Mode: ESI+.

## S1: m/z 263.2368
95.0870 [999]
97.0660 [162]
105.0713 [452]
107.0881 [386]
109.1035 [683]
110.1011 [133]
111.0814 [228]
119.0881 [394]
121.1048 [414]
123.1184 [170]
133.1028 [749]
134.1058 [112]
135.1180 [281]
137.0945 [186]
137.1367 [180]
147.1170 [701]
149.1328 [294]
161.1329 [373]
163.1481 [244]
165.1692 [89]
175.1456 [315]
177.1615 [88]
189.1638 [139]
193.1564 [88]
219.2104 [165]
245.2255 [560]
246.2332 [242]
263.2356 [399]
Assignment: Ion formula C18H31O+; adduct and structure open. A better scan would help confirm this. It comes off at 7.4 min.

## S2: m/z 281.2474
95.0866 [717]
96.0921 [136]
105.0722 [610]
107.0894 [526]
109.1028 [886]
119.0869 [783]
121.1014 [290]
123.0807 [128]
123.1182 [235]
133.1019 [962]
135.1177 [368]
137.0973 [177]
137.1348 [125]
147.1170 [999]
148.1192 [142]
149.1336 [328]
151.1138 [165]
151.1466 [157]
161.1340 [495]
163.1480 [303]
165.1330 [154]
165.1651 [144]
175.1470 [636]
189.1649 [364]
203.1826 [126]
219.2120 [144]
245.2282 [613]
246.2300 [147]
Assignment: Likely formula C18H32O2 ([M+H]+, ion C18H33O2+). Confidence 0.81. It comes off at 7.4 min.
Peak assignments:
  95.0866 C7H11+
  119.0869 C9H11+
  121.1014 C9H13+
  123.0807 C8H11O+
  123.1182 C9H15+
  133.1019 C10H13+
  135.1177 C10H15+
  137.0973 C9H13O+
  147.1170 C11H15+
  149.1336 C11H17+
  163.1480 C12H19+
  165.1651 C12H21+
  219.2120 C16H27+
  245.2282 C18H29+

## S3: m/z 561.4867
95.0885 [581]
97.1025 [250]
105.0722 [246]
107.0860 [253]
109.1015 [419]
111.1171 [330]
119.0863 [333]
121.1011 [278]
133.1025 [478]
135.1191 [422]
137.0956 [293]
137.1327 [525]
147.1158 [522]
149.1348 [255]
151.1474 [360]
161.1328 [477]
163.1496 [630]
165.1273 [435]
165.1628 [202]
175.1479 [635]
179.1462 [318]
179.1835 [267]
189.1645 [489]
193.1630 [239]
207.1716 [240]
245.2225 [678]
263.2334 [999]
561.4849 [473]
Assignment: Ion formula C36H65O4+; adduct and structure open. It comes off at 7.4 min.

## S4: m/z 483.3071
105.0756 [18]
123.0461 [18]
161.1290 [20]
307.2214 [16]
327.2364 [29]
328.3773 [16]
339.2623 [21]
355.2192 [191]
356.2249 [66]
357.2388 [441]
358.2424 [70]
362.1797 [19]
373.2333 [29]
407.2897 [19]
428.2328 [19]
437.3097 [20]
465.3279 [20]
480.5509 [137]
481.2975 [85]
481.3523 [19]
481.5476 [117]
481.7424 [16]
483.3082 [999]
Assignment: Best ion formula, uncertain: C28H44NaO5+. A better scan would help confirm this. It comes off at 7.4 min.

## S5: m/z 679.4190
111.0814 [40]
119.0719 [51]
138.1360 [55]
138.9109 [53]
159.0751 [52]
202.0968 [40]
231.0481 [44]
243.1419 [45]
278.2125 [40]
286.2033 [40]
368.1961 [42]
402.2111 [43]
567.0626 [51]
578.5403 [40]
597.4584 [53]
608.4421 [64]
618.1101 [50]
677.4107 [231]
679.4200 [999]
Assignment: Best ion formula, uncertain: C39H60NaO8+. A better scan would help confirm this. It comes off at 7.5 min.

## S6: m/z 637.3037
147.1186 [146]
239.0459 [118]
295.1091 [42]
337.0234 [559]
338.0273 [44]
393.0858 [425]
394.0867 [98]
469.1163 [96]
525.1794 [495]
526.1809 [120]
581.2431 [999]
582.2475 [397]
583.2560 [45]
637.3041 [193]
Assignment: Best ion formula, uncertain: C33H51O8P2+. Confidence 0.58. It comes off at 7.5 min.
Peak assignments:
  239.0459 C4H17O7P2+
  393.0858 C15H23O8P2+
  469.1163 C21H27O8P2+
  525.1794 C25H35O8P2+
  581.2431 C29H43O8P2+
  637.3041 precursor
Structure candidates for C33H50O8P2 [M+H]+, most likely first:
  CC(C)(C)c1ccc(OP2(=O)OCC3(CO2)COP(=O)(Oc2ccc(C(C)(C)C)cc2C(C)(C)C)OC3)c(C(C)(C)C)c1, p=0.47
  other, p=0.53

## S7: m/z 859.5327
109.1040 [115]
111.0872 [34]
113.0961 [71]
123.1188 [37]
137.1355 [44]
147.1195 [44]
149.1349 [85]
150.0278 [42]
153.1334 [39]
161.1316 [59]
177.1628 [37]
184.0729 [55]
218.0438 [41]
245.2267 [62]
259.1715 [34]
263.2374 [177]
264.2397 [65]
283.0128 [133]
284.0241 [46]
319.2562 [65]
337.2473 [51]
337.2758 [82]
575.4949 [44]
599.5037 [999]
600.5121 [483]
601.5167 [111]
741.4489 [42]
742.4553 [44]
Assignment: Tentatively the lipid PI 36:4 (C45H79O13P, [M+H]+). Confidence 0.64. It comes off at 7.6 min.
Peak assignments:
  113.0961 C7H13O+
  245.2267 C18H29+
  263.2374 C18H31O+
  337.2758 C21H37O3+
  599.5037 C39H67O4+
  600.5121 C39H68O4+•

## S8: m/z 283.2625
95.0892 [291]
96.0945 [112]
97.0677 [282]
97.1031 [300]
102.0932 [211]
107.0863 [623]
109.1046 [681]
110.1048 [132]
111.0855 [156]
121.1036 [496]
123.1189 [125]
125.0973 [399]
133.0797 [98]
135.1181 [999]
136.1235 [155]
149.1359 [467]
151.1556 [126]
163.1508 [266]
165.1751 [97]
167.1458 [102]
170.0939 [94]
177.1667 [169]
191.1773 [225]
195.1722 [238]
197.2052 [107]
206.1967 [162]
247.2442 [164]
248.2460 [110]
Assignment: Probably FA 18:1, C18H34O2, as [M+H]+. Much of the strong signal is not assigned to this ion. It comes off at 7.8 min.

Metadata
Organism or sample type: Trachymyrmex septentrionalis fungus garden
Mass spectrometer: maXis
Study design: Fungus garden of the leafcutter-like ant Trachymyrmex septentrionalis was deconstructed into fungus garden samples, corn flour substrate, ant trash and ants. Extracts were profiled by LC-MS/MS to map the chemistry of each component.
Material: fungus garden
Method: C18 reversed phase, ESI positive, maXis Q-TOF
Extract: dichloromethane:methanol 2:1
Data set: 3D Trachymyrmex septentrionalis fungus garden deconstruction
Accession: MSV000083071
